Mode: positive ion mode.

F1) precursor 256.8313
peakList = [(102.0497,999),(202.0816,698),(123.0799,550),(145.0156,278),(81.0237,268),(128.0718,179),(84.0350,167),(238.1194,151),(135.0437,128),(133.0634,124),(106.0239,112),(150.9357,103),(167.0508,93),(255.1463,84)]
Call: No confident match or formula. Retention time: 2.3 min.

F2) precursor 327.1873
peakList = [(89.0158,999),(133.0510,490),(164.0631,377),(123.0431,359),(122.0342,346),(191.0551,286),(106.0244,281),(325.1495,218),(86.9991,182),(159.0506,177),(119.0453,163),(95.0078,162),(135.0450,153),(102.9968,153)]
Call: Unassigned. Retention time: 2.3 min.

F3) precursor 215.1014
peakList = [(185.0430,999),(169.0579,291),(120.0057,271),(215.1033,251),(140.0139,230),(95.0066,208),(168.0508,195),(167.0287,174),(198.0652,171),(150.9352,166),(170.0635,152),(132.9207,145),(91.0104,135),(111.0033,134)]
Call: No confident match or formula. Retention time: 2.3 min.

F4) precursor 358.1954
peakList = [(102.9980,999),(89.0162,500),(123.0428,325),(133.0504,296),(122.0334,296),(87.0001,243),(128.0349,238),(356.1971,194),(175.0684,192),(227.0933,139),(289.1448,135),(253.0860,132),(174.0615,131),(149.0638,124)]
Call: Fragments with one fitting formula: 133.0504 C6H5N4+. Retention time: 2.3 min.

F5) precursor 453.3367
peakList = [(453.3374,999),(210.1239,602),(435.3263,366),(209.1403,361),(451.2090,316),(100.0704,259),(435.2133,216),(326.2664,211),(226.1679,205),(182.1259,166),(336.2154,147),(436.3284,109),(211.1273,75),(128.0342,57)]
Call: Tentative composition C30H45O3+. This scan alone may not settle the call. Retention time: 2.3 min.

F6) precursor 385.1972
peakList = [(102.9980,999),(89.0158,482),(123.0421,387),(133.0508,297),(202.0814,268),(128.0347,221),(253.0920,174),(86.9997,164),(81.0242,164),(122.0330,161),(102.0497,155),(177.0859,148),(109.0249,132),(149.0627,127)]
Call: Fragments with one fitting formula: 133.0508 C6H5N4+, 128.0347 C5H6NO3+. Retention time: 2.3 min.

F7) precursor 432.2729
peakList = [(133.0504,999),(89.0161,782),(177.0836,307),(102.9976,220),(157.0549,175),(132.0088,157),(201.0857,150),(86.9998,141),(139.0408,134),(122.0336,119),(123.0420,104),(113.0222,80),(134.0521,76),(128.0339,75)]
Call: Fragments with one fitting formula: 133.0504 C6H5N4+, 128.0339 C5H6NO3+. Retention time: 2.4 min.

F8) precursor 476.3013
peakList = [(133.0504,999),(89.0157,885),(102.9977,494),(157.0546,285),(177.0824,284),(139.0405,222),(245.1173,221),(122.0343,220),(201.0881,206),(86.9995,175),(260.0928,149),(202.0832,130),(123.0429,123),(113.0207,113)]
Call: Tentative composition C27H42NO6+. This scan alone may not settle the call. Retention time: 2.4 min.

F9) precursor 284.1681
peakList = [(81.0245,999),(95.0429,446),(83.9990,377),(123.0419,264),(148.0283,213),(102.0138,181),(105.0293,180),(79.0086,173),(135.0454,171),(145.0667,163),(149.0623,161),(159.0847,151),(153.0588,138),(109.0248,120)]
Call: Unknown. Retention time: 2.6 min.

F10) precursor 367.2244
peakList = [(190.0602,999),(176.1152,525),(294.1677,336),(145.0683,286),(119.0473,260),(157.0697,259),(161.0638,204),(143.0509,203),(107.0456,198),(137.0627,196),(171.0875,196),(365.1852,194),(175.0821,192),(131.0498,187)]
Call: Not annotated. Retention time: 2.7 min.

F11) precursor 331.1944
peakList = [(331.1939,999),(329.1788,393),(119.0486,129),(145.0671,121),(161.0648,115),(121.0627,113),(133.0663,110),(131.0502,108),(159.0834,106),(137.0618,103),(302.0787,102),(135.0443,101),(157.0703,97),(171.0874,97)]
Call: Unknown. Retention time: 2.7 min.

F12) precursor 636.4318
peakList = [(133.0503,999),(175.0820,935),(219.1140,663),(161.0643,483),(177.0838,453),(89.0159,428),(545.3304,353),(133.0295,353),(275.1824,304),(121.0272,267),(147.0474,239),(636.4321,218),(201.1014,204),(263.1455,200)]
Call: Unknown. Retention time: 3.1 min.

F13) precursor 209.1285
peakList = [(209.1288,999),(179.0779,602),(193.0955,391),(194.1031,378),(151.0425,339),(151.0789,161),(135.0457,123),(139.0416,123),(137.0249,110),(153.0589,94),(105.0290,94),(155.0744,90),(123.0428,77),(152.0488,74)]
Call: Unassigned. Retention time: 3.1 min.

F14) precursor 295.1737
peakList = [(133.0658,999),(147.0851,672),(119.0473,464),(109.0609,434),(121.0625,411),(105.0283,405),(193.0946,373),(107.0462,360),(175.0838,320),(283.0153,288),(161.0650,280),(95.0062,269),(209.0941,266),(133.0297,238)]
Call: Unassigned. Retention time: 3.3 min.

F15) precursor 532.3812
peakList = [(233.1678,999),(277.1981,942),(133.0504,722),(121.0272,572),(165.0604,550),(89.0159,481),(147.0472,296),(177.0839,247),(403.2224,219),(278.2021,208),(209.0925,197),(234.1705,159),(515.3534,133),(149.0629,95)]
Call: Losses from the precursor: NH3 to 515.3534. Fragments with one fitting formula: 133.0504 C6H5N4+. Retention time: 3.5 min.

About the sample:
Source: Pseudo-nitzschia multistriata
Mass spectrometer: impact HD
Extract: methanol; C18 solid phase extraction
Material: culture supernatant (exometabolome)
Project: Pseudo-nitzschia multistriata
Tags: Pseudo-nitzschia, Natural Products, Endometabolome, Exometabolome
